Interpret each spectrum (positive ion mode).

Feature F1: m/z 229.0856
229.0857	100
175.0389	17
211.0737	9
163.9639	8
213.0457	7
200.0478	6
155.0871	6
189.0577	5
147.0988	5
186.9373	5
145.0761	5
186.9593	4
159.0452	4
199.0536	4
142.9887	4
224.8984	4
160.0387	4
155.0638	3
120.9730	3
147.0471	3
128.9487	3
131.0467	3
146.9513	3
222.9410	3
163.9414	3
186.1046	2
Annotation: Ion formula C14H13O3+; adduct and structure open. Elutes at 9.8 min.

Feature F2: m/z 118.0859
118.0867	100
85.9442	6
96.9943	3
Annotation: Ion formula probably C5H12NO2+. A better scan would help confirm this. Elutes at 9.9 min.

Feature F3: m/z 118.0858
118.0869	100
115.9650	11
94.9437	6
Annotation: Ion formula C5H12NO2+; adduct and structure open. A better scan would help confirm this. Elutes at 9.9 min.

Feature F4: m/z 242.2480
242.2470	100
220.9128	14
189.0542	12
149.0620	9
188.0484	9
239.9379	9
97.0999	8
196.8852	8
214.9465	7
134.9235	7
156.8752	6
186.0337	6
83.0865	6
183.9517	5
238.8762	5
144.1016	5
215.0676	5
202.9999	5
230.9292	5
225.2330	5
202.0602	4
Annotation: Ion formula probably C15H32NO+. A better scan would help confirm this. Elutes at 10.0 min.

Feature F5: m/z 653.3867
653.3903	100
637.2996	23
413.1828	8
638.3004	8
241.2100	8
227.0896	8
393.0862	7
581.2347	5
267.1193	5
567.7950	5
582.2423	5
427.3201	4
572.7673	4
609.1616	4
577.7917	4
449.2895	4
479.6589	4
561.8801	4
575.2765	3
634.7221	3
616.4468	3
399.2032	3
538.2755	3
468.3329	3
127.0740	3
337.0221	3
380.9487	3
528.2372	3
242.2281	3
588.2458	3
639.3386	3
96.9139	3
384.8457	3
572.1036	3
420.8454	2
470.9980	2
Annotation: Ion formula C33H58NaO11+; adduct and structure open. A better scan would help confirm this. Elutes at 10.0 min.

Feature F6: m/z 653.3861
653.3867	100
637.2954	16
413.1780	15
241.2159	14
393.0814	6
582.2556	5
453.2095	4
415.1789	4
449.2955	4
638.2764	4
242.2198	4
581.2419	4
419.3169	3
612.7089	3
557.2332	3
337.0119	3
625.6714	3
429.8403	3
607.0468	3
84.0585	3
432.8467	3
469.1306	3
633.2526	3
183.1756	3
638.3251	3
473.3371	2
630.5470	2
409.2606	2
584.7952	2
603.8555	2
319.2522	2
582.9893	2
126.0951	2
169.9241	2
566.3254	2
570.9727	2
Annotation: Ion formula C33H58NaO11+; adduct and structure open. A better scan would help confirm this. Elutes at 10.0 min.

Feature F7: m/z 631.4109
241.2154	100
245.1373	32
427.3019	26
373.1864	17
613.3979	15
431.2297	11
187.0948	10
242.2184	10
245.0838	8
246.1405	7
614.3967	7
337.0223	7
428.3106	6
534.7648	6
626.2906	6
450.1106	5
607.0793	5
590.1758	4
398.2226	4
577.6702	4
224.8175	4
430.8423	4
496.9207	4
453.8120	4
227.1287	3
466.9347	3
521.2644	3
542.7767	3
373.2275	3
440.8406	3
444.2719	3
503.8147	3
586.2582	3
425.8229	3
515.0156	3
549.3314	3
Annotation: Ion formula probably C33H59O11+. Another ion of the same compound would help confirm this. Elutes at 10.0 min.
Annotated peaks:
- 613.3979: C33H57O10+ (H2O lost)
- 431.2297: C21H35O9+
- 427.3019: C24H43O6+
- 373.1864: C18H29O8+
- 245.1373: C12H21O5+
- 241.2154: C15H29O2+
- 187.0948: C9H15O4+

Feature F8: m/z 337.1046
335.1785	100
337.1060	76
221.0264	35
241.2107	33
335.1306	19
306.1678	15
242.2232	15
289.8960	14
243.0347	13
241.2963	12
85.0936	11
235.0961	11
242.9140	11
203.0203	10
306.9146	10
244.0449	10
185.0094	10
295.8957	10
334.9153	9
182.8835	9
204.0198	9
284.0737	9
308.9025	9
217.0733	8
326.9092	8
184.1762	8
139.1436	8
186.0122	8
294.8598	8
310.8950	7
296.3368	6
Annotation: Ion formula probably C18H18NaO5+. A better scan would help confirm this. Much of the strong signal is not assigned to this ion. Elutes at 10.0 min.

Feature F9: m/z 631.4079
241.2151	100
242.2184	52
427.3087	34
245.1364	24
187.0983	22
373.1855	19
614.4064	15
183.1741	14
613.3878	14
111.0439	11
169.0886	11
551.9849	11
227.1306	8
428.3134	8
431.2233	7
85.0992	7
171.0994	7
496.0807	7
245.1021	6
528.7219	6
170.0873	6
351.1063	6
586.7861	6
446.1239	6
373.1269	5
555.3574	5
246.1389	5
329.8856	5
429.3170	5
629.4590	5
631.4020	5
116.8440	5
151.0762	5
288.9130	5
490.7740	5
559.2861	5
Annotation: Ion formula probably C33H59O11+. Another ion of the same compound would help confirm this. Elutes at 10.0 min.
Annotated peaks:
- 631.4020: C33H59O11+ precursor
- 431.2233: C21H35O9+
- 429.3170: C24H45O6+
- 373.1855: C18H29O8+
- 245.1364: C12H21O5+
- 245.1021: C11H17O6+
- 241.2151: C15H29O2+
- 183.1741: C12H23O+
- 151.0762: C9H11O2+
- 111.0439: C6H7O2+

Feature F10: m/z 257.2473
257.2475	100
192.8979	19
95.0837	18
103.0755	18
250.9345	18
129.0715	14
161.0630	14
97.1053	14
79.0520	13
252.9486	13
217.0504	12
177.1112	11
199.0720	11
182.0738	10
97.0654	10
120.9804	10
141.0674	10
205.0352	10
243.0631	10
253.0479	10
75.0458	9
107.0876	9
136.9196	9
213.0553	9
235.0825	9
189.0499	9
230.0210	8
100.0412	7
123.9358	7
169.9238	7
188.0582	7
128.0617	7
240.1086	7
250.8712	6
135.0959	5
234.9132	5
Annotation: Ion formula probably C16H33O2+. Much of the strong signal is not assigned to this ion. Elutes at 10.1 min.

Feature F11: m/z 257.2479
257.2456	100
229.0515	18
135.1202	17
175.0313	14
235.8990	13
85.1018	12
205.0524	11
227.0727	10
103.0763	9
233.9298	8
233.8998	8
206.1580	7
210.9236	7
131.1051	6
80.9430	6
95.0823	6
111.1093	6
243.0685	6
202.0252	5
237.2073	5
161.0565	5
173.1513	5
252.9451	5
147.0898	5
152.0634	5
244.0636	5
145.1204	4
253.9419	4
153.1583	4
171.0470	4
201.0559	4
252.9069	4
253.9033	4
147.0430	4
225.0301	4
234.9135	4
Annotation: Ion formula probably C16H33O2+. Elutes at 10.1 min.

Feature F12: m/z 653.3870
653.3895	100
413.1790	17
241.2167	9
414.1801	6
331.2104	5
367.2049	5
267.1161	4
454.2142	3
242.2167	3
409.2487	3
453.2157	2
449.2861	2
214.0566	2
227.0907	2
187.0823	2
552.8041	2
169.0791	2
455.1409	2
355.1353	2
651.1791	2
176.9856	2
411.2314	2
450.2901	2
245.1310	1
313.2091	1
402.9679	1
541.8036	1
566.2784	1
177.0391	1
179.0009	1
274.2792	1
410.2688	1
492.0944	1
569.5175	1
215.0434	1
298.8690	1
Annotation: Likely formula C33H58O11 ([M+Na]+, ion C33H58NaO11+). A better scan would help confirm this. Elutes at 10.1 min.
Annotated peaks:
- 653.3895: C33H58NaO11+ precursor
- 411.2314: C20H36NaO7+
- 241.2167: C15H29O2+
- 177.0391: C6H9O6+

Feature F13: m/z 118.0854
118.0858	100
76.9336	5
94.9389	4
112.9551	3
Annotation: Ion formula C5H12NO2+; adduct and structure open. A better scan would help confirm this. Elutes at 10.1 min.

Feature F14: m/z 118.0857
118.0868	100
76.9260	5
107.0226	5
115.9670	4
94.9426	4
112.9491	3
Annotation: Ion formula probably C5H12NO2+. Elutes at 10.1 min.

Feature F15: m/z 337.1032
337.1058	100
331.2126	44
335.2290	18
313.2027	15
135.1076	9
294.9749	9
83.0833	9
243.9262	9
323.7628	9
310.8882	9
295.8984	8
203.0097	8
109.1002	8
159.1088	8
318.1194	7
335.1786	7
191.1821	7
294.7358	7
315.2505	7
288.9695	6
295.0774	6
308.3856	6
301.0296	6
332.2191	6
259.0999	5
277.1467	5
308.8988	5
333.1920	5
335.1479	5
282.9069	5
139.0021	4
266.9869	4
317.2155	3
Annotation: Ion formula probably C18H18NaO5+. A better scan would help confirm this. Elutes at 10.1 min.

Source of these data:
Species: Citrus sinensis
Mass spectrometer: maXis 4G
Preparation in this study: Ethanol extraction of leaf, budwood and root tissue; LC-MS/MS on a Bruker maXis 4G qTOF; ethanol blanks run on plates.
Strain: Parson Brown scion
Extract: ethanol
Setting: orchard grove
Material: Leaf
Health: Sick
Genotype: rootstock Sour Orange
Disease rating: 3.5
Dataset: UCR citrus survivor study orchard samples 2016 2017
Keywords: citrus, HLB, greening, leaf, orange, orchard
